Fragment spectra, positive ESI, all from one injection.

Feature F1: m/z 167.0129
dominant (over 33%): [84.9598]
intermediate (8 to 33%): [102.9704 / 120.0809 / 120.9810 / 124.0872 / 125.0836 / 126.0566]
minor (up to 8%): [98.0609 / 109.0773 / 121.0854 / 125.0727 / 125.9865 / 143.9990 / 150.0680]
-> Likely calcium adduct ion: CaC5H7N2O2+. Estimated probability 0.86. Retention time: 292 s.

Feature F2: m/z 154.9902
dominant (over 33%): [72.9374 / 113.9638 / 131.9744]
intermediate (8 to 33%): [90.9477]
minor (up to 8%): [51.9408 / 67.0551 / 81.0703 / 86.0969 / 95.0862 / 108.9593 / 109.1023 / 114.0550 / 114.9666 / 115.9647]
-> Likely inorganic or metal-containing ion. Estimated probability 0.80. Retention time: 292 s.

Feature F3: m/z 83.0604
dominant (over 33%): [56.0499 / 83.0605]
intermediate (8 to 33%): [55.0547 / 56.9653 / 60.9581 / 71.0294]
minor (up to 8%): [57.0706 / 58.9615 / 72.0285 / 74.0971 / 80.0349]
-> Tentatively Fomepizole, Cc1cn[nH]c1 (C4H6N2, [M+H]+). Estimated probability 0.67. Retention time: 294 s.
Annotated peaks: 56.0499 C3H6N+ loss of HCN; 83.0605 C4H7N2+ precursor
Ranked candidates for C4H6N2 [M+H]+: Fomepizole, Cc1cn[nH]c1 67%; 4-methylimidazole, Cc1cnc[nH]1 7%; other 26%

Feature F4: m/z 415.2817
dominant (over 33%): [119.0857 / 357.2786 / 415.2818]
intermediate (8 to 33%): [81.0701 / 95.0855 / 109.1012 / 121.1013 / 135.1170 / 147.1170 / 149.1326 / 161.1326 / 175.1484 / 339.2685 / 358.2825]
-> Tentatively Deoxycholic acid, CC(CCC(=O)O)C1CCC2C3CCC4CC(O)CCC4(C)C3CC(O)C12C (C24H40O4, [M+Na]+). Estimated probability 0.63. Retention time: 284 s.
Annotated peaks: 81.0701 C6H9+; 95.0855 C7H11+; 109.1012 C8H13+; 119.0857 C9H11+; 121.1013 C9H13+; 135.1170 C10H15+; 147.1170 C11H15+; 149.1326 C11H17+; 161.1326 C12H17+; 175.1484 C13H19+; 415.2818 C24H40NaO4+ precursor
Ranked candidates for C24H40O4 [M+Na]+: Deoxycholic acid, CC(CCC(=O)O)C1CCC2C3CCC4CC(O)CCC4(C)C3CC(O)C12C 63%; other 37%

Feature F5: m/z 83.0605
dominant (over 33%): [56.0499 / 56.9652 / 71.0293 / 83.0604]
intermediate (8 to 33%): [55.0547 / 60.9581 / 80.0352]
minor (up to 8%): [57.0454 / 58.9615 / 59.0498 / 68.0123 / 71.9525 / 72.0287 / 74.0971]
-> The ion is C4H7N2+. A better scan would help confirm this. Retention time: 282 s.

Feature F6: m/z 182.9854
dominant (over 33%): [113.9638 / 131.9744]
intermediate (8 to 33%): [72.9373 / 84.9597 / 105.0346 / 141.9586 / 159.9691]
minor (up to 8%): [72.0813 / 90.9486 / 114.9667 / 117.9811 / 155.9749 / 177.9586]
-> Likely inorganic or metal-containing ion. Estimated probability 0.80. Retention time: 296 s.

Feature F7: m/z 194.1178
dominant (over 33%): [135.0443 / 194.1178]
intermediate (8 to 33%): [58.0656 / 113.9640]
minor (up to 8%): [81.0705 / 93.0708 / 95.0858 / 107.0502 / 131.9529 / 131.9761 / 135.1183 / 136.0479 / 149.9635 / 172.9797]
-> Tentatively (4-carboxyphenyl)methyl-trimethylazanium, C[N+](C)(C)Cc1ccc(C(=O)O)cc1 or a related isomer (C11H16NO2, [M]+). Estimated probability 0.51. Retention time: 291 s.
Annotated peaks: 58.0656 C3H8N+; 81.0705 C6H9+; 93.0708 C7H9+; 95.0858 C7H11+ loss of C4H5NO2; 107.0502 C7H7O+ loss of C4H9NO; 135.0443 C8H7O2+ loss of C3H9N; 194.1178 C11H16NO2+ precursor
Ranked candidates for C11H16NO2 [M]+: (4-carboxyphenyl)methyl-trimethylazanium, C[N+](C)(C)Cc1ccc(C(=O)O)cc1 32%; (3-carboxyphenyl)methyl-trimethylazanium, C[N+](C)(C)Cc1cccc(C(=O)O)c1 6%; other 62%

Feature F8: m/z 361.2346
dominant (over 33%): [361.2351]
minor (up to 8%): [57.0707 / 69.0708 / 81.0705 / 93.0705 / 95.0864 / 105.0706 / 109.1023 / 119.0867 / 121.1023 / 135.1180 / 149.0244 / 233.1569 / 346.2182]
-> C20H34NaO4+; most likely C20H34O4 as [M+Na]+. No structure assigned. Estimated probability 0.81. Retention time: 288 s.
Annotated peaks: 57.0707 C4H9+; 69.0708 C5H9+; 81.0705 C6H9+; 93.0705 C7H9+; 95.0864 C7H11+; 105.0706 C8H9+; 109.1023 C8H13+; 119.0867 C9H11+; 121.1023 C9H13+; 135.1180 C10H15+; 361.2351 C20H34NaO4+ precursor

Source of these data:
Organism or sample type: Mus musculus
Acquired on: Q Exactive
Study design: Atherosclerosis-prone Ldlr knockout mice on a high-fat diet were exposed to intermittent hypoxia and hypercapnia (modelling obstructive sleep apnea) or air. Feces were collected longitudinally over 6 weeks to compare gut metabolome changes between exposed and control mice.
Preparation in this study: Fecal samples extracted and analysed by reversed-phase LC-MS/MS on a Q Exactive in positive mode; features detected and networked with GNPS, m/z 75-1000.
Material: feces
Treatment: intermittent hypoxia and hypercapnia
Health: obstructive sleep apnea model
Method: RPLC positive mode Q Exactive
Genotype: Ldlr knockout
Time: age 14.5 weeks
Medium: high-fat diet
Study: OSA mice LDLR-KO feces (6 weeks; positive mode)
